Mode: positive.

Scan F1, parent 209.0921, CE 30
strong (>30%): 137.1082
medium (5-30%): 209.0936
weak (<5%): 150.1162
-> C10H13N2O3+; most likely C10H12N2O3 as [M+H]+. No structure assigned. A better scan would help confirm this.
Peak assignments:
- 137.1082 C8H13N2+ loss of C2O3
- 209.0936 precursor

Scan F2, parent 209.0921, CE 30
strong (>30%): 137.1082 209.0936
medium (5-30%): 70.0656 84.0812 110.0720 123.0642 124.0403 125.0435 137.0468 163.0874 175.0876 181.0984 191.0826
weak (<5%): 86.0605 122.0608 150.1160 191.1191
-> C10H13N2O3+; most likely C10H12N2O3 as [M+H]+. No structure assigned.
Peak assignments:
- 70.0656 C4H8N+
- 84.0812 C5H10N+
- 86.0605 C4H8NO+
- 122.0608 C7H8NO+ loss of C3H5NO2
- 124.0403 C6H6NO2+ loss of C4H7NO
- 137.1082 C8H13N2+ loss of C2O3
- 163.0874 C9H11N2O+ loss of CH2O2
- 181.0984 C9H13N2O2+ loss of CO
- 191.0826 C10H11N2O2+ loss of H2O
- 209.0936 precursor

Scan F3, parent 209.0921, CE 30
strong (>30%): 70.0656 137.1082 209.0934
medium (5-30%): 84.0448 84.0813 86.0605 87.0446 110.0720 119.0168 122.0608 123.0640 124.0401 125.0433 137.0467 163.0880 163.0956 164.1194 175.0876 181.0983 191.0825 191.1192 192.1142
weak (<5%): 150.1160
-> C10H13N2O3+; most likely C10H12N2O3 as [M+H]+. No structure assigned.
Peak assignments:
- 70.0656 C4H8N+
- 84.0448 C4H6NO+
- 84.0813 C5H10N+
- 86.0605 C4H8NO+
- 87.0446 C4H7O2+
- 122.0608 C7H8NO+ loss of C3H5NO2
- 124.0401 C6H6NO2+ loss of C4H7NO
- 137.1082 C8H13N2+ loss of C2O3
- 163.0880 C9H11N2O+ loss of CH2O2
- 181.0983 C9H13N2O2+ loss of CO
- 191.0825 C10H11N2O2+ loss of H2O
- 209.0934 precursor

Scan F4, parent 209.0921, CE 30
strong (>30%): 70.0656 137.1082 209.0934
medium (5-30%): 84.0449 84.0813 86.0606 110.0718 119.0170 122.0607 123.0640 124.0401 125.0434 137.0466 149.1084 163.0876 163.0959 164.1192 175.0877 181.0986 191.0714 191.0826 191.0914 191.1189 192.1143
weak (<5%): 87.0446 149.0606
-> C10H13N2O3+; most likely C10H12N2O3 as [M+H]+. No structure assigned.
Peak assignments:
- 70.0656 C4H8N+
- 84.0449 C4H6NO+
- 84.0813 C5H10N+
- 86.0606 C4H8NO+
- 87.0446 C4H7O2+
- 122.0607 C7H8NO+ loss of C3H5NO2
- 124.0401 C6H6NO2+ loss of C4H7NO
- 137.1082 C8H13N2+ loss of C2O3
- 149.0606 C9H9O2+ loss of CH4N2O
- 163.0876 C9H11N2O+ loss of CH2O2
- 181.0986 C9H13N2O2+ loss of CO
- 191.0826 C10H11N2O2+ loss of H2O
- 209.0934 precursor

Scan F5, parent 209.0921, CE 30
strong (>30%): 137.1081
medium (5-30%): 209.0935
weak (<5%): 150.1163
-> C10H13N2O3+; most likely C10H12N2O3 as [M+H]+. No structure assigned. A better scan would help confirm this.
Peak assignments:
- 137.1081 C8H13N2+ loss of C2O3
- 209.0935 precursor

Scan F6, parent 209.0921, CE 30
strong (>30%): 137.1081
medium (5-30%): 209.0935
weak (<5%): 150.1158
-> C10H13N2O3+; most likely C10H12N2O3 as [M+H]+. No structure assigned. A better scan would help confirm this.
Peak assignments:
- 137.1081 C8H13N2+ loss of C2O3
- 209.0935 precursor

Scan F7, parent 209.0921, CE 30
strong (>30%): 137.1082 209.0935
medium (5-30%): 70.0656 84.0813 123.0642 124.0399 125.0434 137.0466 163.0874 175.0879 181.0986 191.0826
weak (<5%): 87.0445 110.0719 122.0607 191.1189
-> C10H13N2O3+; most likely C10H12N2O3 as [M+H]+. No structure assigned.
Peak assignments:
- 70.0656 C4H8N+
- 84.0813 C5H10N+
- 87.0445 C4H7O2+
- 122.0607 C7H8NO+ loss of C3H5NO2
- 124.0399 C6H6NO2+ loss of C4H7NO
- 137.1082 C8H13N2+ loss of C2O3
- 163.0874 C9H11N2O+ loss of CH2O2
- 181.0986 C9H13N2O2+ loss of CO
- 191.0826 C10H11N2O2+ loss of H2O
- 209.0935 precursor

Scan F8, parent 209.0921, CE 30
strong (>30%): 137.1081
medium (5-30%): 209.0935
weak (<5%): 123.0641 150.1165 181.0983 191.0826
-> C10H13N2O3+; most likely C10H12N2O3 as [M+H]+. No structure assigned.
Peak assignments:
- 137.1081 C8H13N2+ loss of C2O3
- 191.0826 C10H11N2O2+ loss of H2O
- 209.0935 precursor

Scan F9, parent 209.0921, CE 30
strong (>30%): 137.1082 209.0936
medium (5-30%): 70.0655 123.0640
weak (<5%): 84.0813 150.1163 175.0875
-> C10H13N2O3+; most likely C10H12N2O3 as [M+H]+. No structure assigned.
Peak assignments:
- 70.0655 C4H8N+
- 84.0813 C5H10N+
- 137.1082 C8H13N2+ loss of C2O3
- 209.0936 precursor

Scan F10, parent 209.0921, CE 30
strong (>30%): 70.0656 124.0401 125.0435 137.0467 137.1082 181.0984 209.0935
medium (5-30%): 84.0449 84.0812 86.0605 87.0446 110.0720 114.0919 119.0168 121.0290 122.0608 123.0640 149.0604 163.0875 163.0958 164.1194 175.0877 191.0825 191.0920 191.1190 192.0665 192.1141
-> C10H13N2O3+; most likely C10H12N2O3 as [M+H]+. No structure assigned.
Peak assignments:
- 70.0656 C4H8N+
- 84.0449 C4H6NO+
- 84.0812 C5H10N+
- 86.0605 C4H8NO+
- 87.0446 C4H7O2+
- 121.0290 C7H5O2+ loss of C3H8N2O
- 122.0608 C7H8NO+ loss of C3H5NO2
- 124.0401 C6H6NO2+ loss of C4H7NO
- 137.1082 C8H13N2+ loss of C2O3
- 149.0604 C9H9O2+ loss of CH4N2O
- 163.0875 C9H11N2O+ loss of CH2O2
- 181.0984 C9H13N2O2+ loss of CO
- 191.0825 C10H11N2O2+ loss of H2O
- 192.0665 C10H10NO3+ loss of NH3
- 209.0935 precursor

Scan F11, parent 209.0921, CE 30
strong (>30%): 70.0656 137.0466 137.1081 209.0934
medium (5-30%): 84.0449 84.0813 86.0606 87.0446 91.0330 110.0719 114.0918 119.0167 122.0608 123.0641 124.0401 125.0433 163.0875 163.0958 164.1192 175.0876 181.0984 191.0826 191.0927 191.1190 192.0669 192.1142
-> C10H13N2O3+; most likely C10H12N2O3 as [M+H]+. No structure assigned.
Peak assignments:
- 70.0656 C4H8N+
- 84.0449 C4H6NO+
- 84.0813 C5H10N+
- 86.0606 C4H8NO+
- 87.0446 C4H7O2+
- 122.0608 C7H8NO+ loss of C3H5NO2
- 124.0401 C6H6NO2+ loss of C4H7NO
- 137.1081 C8H13N2+ loss of C2O3
- 163.0875 C9H11N2O+ loss of CH2O2
- 181.0984 C9H13N2O2+ loss of CO
- 191.0826 C10H11N2O2+ loss of H2O
- 192.0669 C10H10NO3+ loss of NH3
- 209.0934 precursor

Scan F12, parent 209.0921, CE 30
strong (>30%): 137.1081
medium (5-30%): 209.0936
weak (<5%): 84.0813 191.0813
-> C10H13N2O3+; most likely C10H12N2O3 as [M+H]+. No structure assigned.
Peak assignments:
- 137.1081 C8H13N2+ loss of C2O3
- 209.0936 precursor

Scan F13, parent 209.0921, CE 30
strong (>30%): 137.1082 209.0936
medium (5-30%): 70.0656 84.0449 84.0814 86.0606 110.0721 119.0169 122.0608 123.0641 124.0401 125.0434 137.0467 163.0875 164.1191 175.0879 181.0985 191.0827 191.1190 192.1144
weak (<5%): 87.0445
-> C10H13N2O3+; most likely C10H12N2O3 as [M+H]+. No structure assigned.
Peak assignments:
- 70.0656 C4H8N+
- 84.0449 C4H6NO+
- 84.0814 C5H10N+
- 86.0606 C4H8NO+
- 87.0445 C4H7O2+
- 122.0608 C7H8NO+ loss of C3H5NO2
- 124.0401 C6H6NO2+ loss of C4H7NO
- 137.1082 C8H13N2+ loss of C2O3
- 163.0875 C9H11N2O+ loss of CH2O2
- 181.0985 C9H13N2O2+ loss of CO
- 191.0827 C10H11N2O2+ loss of H2O
- 209.0936 precursor

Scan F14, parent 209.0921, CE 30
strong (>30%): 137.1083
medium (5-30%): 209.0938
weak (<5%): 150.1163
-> C10H13N2O3+; most likely C10H12N2O3 as [M+H]+. No structure assigned. A better scan would help confirm this.
Peak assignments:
- 137.1083 C8H13N2+ loss of C2O3
- 209.0938 precursor

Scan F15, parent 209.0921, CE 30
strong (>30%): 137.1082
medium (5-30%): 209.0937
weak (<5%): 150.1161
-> C10H13N2O3+; most likely C10H12N2O3 as [M+H]+. No structure assigned. A better scan would help confirm this.
Peak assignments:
- 137.1082 C8H13N2+ loss of C2O3
- 209.0937 precursor

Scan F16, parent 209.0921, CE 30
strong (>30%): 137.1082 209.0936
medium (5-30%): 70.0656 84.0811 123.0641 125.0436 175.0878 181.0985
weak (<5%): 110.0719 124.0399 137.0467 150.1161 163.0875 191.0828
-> C10H13N2O3+; most likely C10H12N2O3 as [M+H]+. No structure assigned.
Peak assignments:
- 70.0656 C4H8N+
- 84.0811 C5H10N+
- 124.0399 C6H6NO2+ loss of C4H7NO
- 137.1082 C8H13N2+ loss of C2O3
- 163.0875 C9H11N2O+ loss of CH2O2
- 181.0985 C9H13N2O2+ loss of CO
- 191.0828 C10H11N2O2+ loss of H2O
- 209.0936 precursor

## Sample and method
Instrument: Thermo Orbitrap Exploris 480
Study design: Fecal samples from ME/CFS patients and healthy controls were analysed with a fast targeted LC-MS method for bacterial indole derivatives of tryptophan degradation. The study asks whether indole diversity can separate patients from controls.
Sample metadata: clinical group: ME/CFS patient; extract: 50% methanol, C18 solid phase extraction; material: feces; chromatography: Reversed phase; CORTECS UPLC T3 (50 x 2.1mm, 1.6um); condition: MECFS
Title: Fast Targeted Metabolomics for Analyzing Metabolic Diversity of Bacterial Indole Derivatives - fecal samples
